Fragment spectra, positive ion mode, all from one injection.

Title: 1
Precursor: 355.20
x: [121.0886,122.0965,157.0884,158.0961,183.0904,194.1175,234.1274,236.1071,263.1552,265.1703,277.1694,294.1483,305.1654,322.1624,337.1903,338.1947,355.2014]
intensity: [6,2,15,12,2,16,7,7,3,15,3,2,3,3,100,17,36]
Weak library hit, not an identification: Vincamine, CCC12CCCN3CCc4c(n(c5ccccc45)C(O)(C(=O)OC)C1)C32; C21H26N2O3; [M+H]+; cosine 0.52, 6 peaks. Small ions: 158.0961 C11H12N+. Elutes at 3.1 min.

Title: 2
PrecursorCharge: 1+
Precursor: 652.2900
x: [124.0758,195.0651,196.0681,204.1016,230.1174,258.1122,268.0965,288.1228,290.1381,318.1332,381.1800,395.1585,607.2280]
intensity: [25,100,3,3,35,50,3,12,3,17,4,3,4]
Small ions: 124.0758 C7H10NO+. Elutes at 3.3 min.

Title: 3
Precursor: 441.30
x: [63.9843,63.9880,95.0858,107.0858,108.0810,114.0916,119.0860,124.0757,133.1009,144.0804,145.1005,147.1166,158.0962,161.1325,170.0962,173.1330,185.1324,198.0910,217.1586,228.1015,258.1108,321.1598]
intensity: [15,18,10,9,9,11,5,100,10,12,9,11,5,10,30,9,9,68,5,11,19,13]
Small ions: 170.0962 C12H12N+, 144.0804 C10H10N+, 124.0757 C7H10NO+, 119.0860 C9H11+, 114.0916 C6H12NO+, 108.0810 C7H10N+, 107.0858 C8H11+, 95.0858 C7H11+. Elutes at 3.0 min.

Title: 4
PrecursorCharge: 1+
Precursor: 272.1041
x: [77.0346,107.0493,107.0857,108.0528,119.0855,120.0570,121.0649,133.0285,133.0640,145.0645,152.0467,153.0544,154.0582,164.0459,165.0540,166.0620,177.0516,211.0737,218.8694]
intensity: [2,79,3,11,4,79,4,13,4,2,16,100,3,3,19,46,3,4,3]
Small ions: 107.0493 C7H7O+. Elutes at 3.3 min.

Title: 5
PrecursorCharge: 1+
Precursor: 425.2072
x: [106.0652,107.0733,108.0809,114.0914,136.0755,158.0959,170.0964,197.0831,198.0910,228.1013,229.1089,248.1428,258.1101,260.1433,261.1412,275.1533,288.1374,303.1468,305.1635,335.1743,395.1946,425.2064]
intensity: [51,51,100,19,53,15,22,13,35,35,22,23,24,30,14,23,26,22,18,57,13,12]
Small ions: 170.0964 C12H12N+, 114.0914 C6H12NO+, 108.0809 C7H10N+, 106.0652 C7H8N+. Elutes at 3.0 min.

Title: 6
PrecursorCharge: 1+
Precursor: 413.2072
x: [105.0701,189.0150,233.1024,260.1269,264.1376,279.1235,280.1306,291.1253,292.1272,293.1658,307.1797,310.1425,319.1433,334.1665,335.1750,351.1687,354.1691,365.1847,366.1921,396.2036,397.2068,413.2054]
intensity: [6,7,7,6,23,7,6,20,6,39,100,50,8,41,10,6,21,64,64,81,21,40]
Small ions: 105.0701 C8H9+. Elutes at 3.0 min.

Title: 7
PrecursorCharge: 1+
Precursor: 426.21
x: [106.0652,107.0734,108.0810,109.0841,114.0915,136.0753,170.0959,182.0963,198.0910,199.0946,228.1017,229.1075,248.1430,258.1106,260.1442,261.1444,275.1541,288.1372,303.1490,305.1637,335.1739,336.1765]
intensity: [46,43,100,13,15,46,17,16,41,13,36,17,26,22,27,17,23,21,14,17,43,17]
[M+H]+ of C24H28N2O5; best candidate, uncertain: CC=C1CN2C3CC45c6ccccc6N(C)C4(O3)C2CC1C5(COC(C)=O)C(=O)OC. The selected precursor is its M+1 isotope peak. Elutes at 3.0 min.

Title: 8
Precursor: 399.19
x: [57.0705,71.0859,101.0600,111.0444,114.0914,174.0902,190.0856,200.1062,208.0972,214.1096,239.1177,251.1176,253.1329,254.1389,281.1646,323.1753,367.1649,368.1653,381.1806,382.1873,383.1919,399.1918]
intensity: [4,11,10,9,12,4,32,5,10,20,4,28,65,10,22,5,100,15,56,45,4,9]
Small ions: 114.0914 C6H12NO+, 111.0444 C6H7O2+, 101.0600 C5H9O2+, 71.0859 C5H11+. Elutes at 3.0 min.

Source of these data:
Organism or sample type: Euphorbiaceae
Instrument: Q-Exactive Plus
Preparation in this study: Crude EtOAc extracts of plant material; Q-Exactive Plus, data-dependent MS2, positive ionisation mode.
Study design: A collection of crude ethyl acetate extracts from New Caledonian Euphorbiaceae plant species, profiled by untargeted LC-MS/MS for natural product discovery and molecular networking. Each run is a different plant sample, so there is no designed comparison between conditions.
Extract: ethyl acetate
Material: plant crude extract
Method: Q-Exactive Plus, ddMS2, positive mode
Setting: New Caledonia
Title: New Caledonian Euphorbiaceae part1
MassIVE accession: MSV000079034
